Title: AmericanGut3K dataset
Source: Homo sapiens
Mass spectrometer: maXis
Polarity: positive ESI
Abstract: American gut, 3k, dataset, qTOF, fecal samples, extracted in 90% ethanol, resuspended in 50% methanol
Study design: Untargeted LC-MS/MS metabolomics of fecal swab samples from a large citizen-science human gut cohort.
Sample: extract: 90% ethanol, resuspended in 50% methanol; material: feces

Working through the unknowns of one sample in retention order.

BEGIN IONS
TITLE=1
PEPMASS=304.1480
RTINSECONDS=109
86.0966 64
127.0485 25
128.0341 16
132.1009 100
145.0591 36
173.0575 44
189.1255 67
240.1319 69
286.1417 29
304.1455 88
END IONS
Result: Mass differences fit CH2O2 + H2O to 240.1319. Low-mass fragments fit 145.0591 C5H9N2O3+, 86.0966 C5H12N+. Often a marker: 86.0966 (leucine or isoleucine immonium); isomers are possible. Ranked ion formulas (unconfirmed): C12H22N3O6+, score 0.19. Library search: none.

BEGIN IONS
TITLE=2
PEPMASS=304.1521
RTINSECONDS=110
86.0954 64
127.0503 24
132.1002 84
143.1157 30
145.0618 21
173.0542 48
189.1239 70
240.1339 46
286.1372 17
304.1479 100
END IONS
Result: Low-mass fragments fit 86.0954 C5H12N+. Often a marker: 86.0954 (leucine or isoleucine immonium); isomers are possible. No confident formula. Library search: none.

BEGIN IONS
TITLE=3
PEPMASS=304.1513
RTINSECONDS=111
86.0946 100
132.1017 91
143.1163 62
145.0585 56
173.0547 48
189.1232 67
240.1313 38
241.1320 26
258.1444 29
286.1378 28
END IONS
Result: Mass differences fit CH2O2 to 258.1444. Low-mass fragments fit 132.1017 C6H14NO2+. No confident formula. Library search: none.

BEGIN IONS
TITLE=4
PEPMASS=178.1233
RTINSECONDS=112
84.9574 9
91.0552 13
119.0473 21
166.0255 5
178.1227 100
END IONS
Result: Composition C11H16NO+; not identified further. This scan alone may not settle the call.

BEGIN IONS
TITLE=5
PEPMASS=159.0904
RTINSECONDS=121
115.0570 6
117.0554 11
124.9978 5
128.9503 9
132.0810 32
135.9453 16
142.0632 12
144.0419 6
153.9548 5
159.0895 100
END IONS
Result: Ion formula probably C10H11N2+.

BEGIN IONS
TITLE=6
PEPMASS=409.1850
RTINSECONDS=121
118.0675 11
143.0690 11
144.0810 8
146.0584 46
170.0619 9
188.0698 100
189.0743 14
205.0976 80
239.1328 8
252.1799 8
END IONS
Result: [2M+H]+ of C11H12N2O2; best candidate, uncertain: Tryptophan, NC(Cc1c[nH]c2ccccc12)C(=O)O. Another ion of the same compound would help confirm this. Estimated probability 0.61.
Assigned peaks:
188.0698 C11H10NO2+
146.0584 C9H8NO+
143.0690 C7H11O3+

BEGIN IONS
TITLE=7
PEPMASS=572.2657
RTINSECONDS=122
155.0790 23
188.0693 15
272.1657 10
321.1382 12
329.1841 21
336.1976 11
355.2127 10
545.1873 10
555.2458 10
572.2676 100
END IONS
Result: No confident formula. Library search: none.

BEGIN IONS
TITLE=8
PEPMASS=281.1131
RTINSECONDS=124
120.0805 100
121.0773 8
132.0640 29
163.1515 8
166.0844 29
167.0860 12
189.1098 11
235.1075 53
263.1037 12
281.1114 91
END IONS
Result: Tentatively Asp-Phe, NC(CC(=O)O)C(=O)NC(Cc1ccccc1)C(=O)O or a related isomer (C13H16N2O5, [M+H]+). Class: Carboxylic acids and derivatives. Estimated probability 0.68.
Assigned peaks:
281.1114 C13H17N2O5+ (precursor)
235.1075 C12H15N2O3+ loss of CH2O2
166.0844 C9H12NO2+
132.0640 C5H10NO3+
120.0805 C8H10N+
Possible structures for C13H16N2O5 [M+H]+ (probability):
Asp-Phe, NC(CC(=O)O)C(=O)NC(Cc1ccccc1)C(=O)O, p=0.36
H-phe-asp-oh, NC(Cc1ccccc1)C(=O)NC(CC(=O)O)C(=O)O, p=0.24
beta-aspartyl-phenylalanine, NC(CC(=O)NC(Cc1ccccc1)C(=O)O)C(=O)O, p=0.07
O=C(O)NCCC(=O)NC(Cc1ccccc1)C(=O)O (in silico), p=0.04
not listed, p=0.29

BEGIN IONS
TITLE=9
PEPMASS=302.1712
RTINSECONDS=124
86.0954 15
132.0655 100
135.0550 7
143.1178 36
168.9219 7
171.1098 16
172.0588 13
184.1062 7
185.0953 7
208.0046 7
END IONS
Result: Ion formula probably C13H24N3O5+. Estimated probability 0.55.
Assigned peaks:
184.1062 C8H14N3O2+
172.0588 C7H10NO4+
143.1178 C7H15N2O+
135.0550 C7H7N2O+
132.0655 C5H10NO3+
86.0954 C5H12N+
Possible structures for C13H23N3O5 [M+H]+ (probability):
CC(C)CC(NC(=O)CN)C(=O)N1CC(O)CC1C(=O)O, p=0.22
CCC(C)C(NC(=O)CN)C(=O)N1CC(O)CC1C(=O)O (in silico), p=0.03
not listed, p=0.75

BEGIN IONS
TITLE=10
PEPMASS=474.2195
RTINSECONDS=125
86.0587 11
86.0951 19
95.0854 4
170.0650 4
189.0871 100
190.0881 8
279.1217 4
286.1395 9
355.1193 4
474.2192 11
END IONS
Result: Low-mass fragments fit 86.0951 C5H12N+, 86.0587 C4H8NO+. Often a marker: 86.0951 (leucine or isoleucine immonium); isomers are possible. No confident formula. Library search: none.

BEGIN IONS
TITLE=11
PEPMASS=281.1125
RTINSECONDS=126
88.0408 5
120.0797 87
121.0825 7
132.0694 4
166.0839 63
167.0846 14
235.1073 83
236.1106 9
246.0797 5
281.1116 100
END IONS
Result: Ion C13H17N2O5+, likely [M+H]+ of C13H16N2O5; structure open. This scan alone may not settle the call. Estimated probability 0.92.
Assigned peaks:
281.1116 C13H17N2O5+ (precursor)
235.1073 C12H15N2O3+ loss of CH2O2
120.0797 C8H10N+
Possible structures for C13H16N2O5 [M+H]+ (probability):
beta-aspartyl-phenylalanine, NC(CC(=O)NC(Cc1ccccc1)C(=O)O)C(=O)O, p=0.21
Asp-Phe, NC(CC(=O)O)C(=O)NC(Cc1ccccc1)C(=O)O, p=0.05
H-phe-asp-oh, NC(Cc1ccccc1)C(=O)NC(CC(=O)O)C(=O)O, p=0.03
not listed, p=0.71

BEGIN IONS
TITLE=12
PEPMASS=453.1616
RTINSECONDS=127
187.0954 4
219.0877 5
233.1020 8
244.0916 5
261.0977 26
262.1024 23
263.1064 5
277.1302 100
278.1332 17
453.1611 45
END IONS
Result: Ion C19H25N4O9+, likely [M+H]+ of C19H24N4O9; structure open. Class: Organooxygen compounds. Estimated probability 0.87.
Assigned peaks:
453.1611 C19H25N4O9+ (precursor)
277.1302 C15H19NO4+•
262.1024 C9H16N3O6+
261.0977 C12H13N4O3+
244.0916 C9H14N3O5+
233.1020 C11H13N4O2+

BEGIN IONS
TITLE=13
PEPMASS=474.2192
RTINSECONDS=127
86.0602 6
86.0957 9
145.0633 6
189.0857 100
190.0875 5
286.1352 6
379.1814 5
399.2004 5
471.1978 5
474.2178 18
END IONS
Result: Ion formula probably C19H32N5O9+. This scan alone may not settle the call. Estimated probability 0.62.
Assigned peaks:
474.2178 C19H32N5O9+ (precursor)
379.1814 C14H27N4O8+ loss of C5H5NO
286.1352 C7H20N5O7+
189.0857 C7H13N2O4+
145.0633 C10H9O+
86.0957 C5H12N+
86.0602 C4H8NO+

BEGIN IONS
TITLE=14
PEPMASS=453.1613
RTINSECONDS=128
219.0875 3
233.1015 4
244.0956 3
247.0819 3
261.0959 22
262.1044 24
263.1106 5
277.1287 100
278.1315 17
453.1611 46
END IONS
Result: Ion C19H25N4O9+, likely [M+H]+ of C19H24N4O9; structure open. Estimated probability 0.90.
Assigned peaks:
453.1611 C19H25N4O9+ (precursor)
277.1287 C13H17N4O3+

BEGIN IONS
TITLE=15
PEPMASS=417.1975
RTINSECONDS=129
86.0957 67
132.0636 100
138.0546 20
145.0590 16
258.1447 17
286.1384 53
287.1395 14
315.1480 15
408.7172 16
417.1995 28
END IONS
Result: Ion formula probably C17H29N4O8+. Estimated probability 0.58.
Assigned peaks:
417.1995 C17H29N4O8+ (precursor)
315.1480 C9H23N4O8+
286.1384 C12H20N3O5+
145.0590 C5H9N2O3+
138.0546 C7H8NO2+
86.0957 C5H12N+
Possible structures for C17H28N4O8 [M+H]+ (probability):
CCC(C)C(NC(=O)C(CC(=O)O)NC(=O)CN)C(=O)N1CC(O)CC1C(=O)O (in silico), p=0.20
not listed, p=0.80

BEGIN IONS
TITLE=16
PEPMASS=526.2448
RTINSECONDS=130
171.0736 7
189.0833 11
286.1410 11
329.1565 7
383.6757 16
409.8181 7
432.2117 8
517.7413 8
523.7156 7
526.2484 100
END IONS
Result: No confident formula. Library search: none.

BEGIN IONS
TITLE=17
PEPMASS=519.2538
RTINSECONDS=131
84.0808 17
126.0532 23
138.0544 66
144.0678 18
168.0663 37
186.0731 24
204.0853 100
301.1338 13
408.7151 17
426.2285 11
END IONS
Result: Ion C23H39N2O11+, likely [M+NH4]+ of C23H35NO11; structure open. Class: Organooxygen compounds. Estimated probability 0.72.
Assigned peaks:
426.2285 C18H36NO10+ loss of C5H3NO
204.0853 C8H14NO5+
168.0663 C11H8N2+•
144.0678 C9H8N2+•
138.0544 C7H8NO2+
84.0808 C5H10N+

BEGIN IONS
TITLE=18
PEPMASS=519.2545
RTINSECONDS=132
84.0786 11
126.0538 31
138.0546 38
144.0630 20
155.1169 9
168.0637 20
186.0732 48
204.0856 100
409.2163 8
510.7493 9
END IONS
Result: Ion formula probably C23H39N2O11+. Class: Organooxygen compounds. Estimated probability 0.76.
Assigned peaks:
409.2163 C17H33N2O9+
204.0856 C8H14NO5+
168.0637 C8H10NO3+
155.1169 C8H15N2O+
138.0546 C7H8NO2+
126.0538 C6H8NO2+

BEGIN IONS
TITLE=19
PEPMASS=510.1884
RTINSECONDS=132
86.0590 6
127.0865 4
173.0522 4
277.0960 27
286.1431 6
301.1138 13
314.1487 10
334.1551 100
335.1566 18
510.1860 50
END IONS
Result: Mass differences fit C6H8O6 to 334.1551. Low-mass fragments fit 86.0590 C4H8NO+. No confident formula. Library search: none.

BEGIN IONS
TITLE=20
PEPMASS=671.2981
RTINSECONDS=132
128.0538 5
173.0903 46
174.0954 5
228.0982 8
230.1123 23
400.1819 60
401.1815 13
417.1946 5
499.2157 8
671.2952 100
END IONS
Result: Low-mass fragments fit 173.0903 C7H13N2O3+. No confident formula. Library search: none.

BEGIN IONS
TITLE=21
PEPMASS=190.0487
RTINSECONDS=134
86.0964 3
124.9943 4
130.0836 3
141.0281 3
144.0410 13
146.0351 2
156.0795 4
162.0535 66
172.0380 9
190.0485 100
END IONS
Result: [M+H]+ of C10H7NO3; best candidate, uncertain: Kynurenic acid, O=C(O)c1cc(=O)c2ccccc2[nH]1. This scan alone may not settle the call. Estimated probability 0.53.
Assigned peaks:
190.0485 C10H8NO3+ (precursor)
172.0380 C10H6NO2+ loss of H2O
162.0535 C9H8NO2+ loss of CO
Possible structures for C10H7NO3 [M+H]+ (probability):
Kynurenic acid, O=C(O)c1cc(=O)c2ccccc2[nH]1, p=0.53
8-hydroxy-2-quinolinecarboxylic acid, O=C(O)c1ccc2cccc(O)c2n1, p=0.10
not listed, p=0.37

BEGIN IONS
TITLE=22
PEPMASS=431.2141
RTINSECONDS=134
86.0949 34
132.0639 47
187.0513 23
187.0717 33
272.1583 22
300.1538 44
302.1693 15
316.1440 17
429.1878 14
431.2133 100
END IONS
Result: Composition C18H31N4O8+; not identified further. This scan alone may not settle the call.

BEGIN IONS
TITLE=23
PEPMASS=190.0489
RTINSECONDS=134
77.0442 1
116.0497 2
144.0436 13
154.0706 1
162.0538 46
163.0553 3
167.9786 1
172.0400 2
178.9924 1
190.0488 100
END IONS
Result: [M+H]+ of C10H7NO3; best candidate, uncertain: Kynurenic acid, O=C(O)c1cc(=O)c2ccccc2[nH]1. This scan alone may not settle the call. Estimated probability 0.53.
Assigned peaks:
190.0488 C10H8NO3+ (precursor)
162.0538 C9H8NO2+ loss of CO
144.0436 C9H6NO+ loss of CH2O2
116.0497 C8H6N+ loss of C2H2O3
Possible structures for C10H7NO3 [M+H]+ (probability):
Kynurenic acid, O=C(O)c1cc(=O)c2ccccc2[nH]1, p=0.53
8-hydroxy-2-quinolinecarboxylic acid, O=C(O)c1ccc2cccc(O)c2n1, p=0.10
not listed, p=0.37

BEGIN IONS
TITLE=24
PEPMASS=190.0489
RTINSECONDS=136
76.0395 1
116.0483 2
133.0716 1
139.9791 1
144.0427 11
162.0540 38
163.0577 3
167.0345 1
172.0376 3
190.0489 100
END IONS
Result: [M+H]+ of C10H7NO3, probably Kynurenic acid, O=C(O)c1cc(=O)c2ccccc2[nH]1. Class: Quinolines and derivatives. Estimated probability 0.78.
Assigned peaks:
190.0489 C10H8NO3+ (precursor)
172.0376 C10H6NO2+ loss of H2O
162.0540 C9H8NO2+ loss of CO
144.0427 C9H6NO+ loss of CH2O2
116.0483 C8H6N+ loss of C2H2O3
Possible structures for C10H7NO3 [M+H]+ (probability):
Kynurenic acid, O=C(O)c1cc(=O)c2ccccc2[nH]1, p=0.78
8-hydroxy-2-quinolinecarboxylic acid, O=C(O)c1ccc2cccc(O)c2n1, p=0.05
not listed, p=0.17

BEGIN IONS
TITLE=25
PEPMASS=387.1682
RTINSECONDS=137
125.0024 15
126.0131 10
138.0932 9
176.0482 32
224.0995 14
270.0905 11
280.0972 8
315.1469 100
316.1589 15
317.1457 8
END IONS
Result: No confident formula. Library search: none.

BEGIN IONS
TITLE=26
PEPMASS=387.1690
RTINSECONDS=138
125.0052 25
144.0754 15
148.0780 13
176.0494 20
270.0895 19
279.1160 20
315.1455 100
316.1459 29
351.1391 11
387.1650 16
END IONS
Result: Low-mass fragments fit 144.0754 C5H10N3O2+. No confident formula. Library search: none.

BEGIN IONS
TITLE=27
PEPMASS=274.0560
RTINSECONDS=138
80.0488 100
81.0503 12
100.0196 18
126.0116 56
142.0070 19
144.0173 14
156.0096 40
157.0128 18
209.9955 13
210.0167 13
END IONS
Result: Low-mass fragments fit 80.0488 C5H6N+. No confident formula. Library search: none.

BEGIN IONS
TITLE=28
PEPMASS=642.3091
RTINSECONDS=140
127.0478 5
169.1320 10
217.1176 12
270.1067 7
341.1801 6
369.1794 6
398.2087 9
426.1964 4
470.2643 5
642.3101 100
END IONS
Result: Ion C27H44N7O11+, likely [M+H]+ of C27H43N7O11; structure open. Estimated probability 0.70.
Assigned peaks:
642.3101 C27H44N7O11+ (precursor)
369.1794 C21H25N2O4+
270.1067 C11H16N3O5+
169.1320 C9H17N2O+

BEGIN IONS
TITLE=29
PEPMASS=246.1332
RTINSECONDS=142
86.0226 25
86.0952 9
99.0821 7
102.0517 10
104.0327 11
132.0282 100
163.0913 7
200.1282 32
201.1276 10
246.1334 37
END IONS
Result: Ion formula probably C11H20NO5+. This scan alone may not settle the call. Estimated probability 0.83.
Assigned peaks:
246.1334 C11H20NO5+ (precursor)
132.0282 C4H6NO4+
104.0327 C3H6NO3+
86.0952 C5H12N+
86.0226 C3H4NO2+

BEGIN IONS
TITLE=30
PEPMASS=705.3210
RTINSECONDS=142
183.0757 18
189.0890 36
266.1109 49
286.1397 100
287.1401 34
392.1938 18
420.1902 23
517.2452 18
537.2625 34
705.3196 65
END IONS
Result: Ion C31H45N8O11+, likely [M+H]+ of C31H44N8O11; structure open. This scan alone may not settle the call. Estimated probability 0.72.
Assigned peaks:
705.3196 C31H45N8O11+ (precursor)
517.2452 C22H37N4O10+
392.1938 C23H26N3O3+
189.0890 C12H13O2+
183.0757 C8H11N2O3+

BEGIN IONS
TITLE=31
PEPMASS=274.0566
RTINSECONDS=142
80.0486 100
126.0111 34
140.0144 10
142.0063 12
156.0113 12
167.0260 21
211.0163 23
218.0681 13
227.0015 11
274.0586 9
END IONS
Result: Low-mass fragments fit 80.0486 C5H6N+. No confident formula. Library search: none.

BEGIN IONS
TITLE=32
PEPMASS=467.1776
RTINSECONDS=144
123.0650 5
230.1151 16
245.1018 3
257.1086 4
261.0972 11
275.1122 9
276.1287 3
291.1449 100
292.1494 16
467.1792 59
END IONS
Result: Mass differences fit C6H8O6 to 291.1449. Ranked ion formulas (unconfirmed): C23H28N2NaO7+, score 0.12. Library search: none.

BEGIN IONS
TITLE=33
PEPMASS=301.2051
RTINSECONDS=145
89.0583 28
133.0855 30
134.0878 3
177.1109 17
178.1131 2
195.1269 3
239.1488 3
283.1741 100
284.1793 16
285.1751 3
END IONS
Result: Low-mass fragments fit 89.0583 C4H9O2+. Often a marker: 89.0583 (polyethylene glycol unit); isomers are possible. No confident formula. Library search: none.

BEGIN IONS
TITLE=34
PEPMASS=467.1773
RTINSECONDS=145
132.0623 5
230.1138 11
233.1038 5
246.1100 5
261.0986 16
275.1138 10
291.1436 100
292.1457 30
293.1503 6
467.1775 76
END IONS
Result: Ion C20H27N4O9+, likely [M+H]+ of C20H26N4O9; structure open. Class: Organooxygen compounds. This scan alone may not settle the call. Estimated probability 0.88.
Assigned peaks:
467.1775 C20H27N4O9+ (precursor)
291.1436 C14H19N4O3+
261.0986 C14H15NO4+•
